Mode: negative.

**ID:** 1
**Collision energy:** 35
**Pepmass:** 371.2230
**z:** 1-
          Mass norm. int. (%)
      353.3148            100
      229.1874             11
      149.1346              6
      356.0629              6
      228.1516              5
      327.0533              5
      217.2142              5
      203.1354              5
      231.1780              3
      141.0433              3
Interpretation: Tentative composition C23H31O4-. A better scan would help confirm this. Much of the strong signal is not assigned to this ion. Retention 83.2 min.

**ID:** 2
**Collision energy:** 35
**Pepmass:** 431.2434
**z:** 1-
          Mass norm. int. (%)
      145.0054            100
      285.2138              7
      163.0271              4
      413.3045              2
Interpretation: Tentative composition C25H35O6-. Another ion of the same compound would help confirm this. Much of the strong signal is not assigned to this ion. Retention 83.2 min.

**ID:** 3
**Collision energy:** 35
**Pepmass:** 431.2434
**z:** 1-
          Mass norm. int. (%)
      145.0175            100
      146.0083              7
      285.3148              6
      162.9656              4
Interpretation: Tentative composition C25H35O6-. Another ion of the same compound would help confirm this. Much of the strong signal is not assigned to this ion. Retention 83.2 min.

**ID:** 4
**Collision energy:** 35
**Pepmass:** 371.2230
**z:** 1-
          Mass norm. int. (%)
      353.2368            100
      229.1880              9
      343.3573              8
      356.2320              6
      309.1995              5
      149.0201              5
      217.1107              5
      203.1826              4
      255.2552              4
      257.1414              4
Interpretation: Tentative composition C23H31O4-. A better scan would help confirm this. Much of the strong signal is not assigned to this ion. Retention 83.2 min.

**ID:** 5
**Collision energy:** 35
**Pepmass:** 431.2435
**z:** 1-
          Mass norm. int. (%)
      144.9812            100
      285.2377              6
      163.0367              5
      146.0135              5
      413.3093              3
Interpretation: Tentative composition C25H35O6-. Another ion of the same compound would help confirm this. Much of the strong signal is not assigned to this ion. Retention 83.3 min.

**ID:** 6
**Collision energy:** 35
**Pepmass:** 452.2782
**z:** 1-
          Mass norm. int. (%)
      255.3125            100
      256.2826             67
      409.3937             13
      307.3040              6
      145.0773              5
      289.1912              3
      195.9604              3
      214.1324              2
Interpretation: Composition C21H43NO7P-; not identified further. A better scan would help confirm this. Retention 83.3 min.

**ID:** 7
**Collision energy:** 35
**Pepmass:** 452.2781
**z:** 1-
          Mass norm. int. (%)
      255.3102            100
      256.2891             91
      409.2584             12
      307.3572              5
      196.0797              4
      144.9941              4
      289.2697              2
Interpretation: Composition C21H43NO7P-; not identified further. A better scan would help confirm this. Retention 83.4 min.

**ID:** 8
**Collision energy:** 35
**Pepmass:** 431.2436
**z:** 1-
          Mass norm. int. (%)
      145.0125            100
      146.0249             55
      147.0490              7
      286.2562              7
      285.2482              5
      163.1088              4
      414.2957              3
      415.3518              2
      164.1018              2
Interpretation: Tentative composition C25H35O6-. Another ion of the same compound would help confirm this. Much of the strong signal is not assigned to this ion. Retention 83.4 min.

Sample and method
Listed for the study as a whole: Petroselinum crispum, blank sample
Acquired on: LTQ-FT (Thermo Fisher Scientific)
Run details: treatment: greenhouse grown, 34S labeled; organism: Petroselinum crispum; cultivar: Paramount; tissue: shoot
Project: LC-MS analysis of parsley
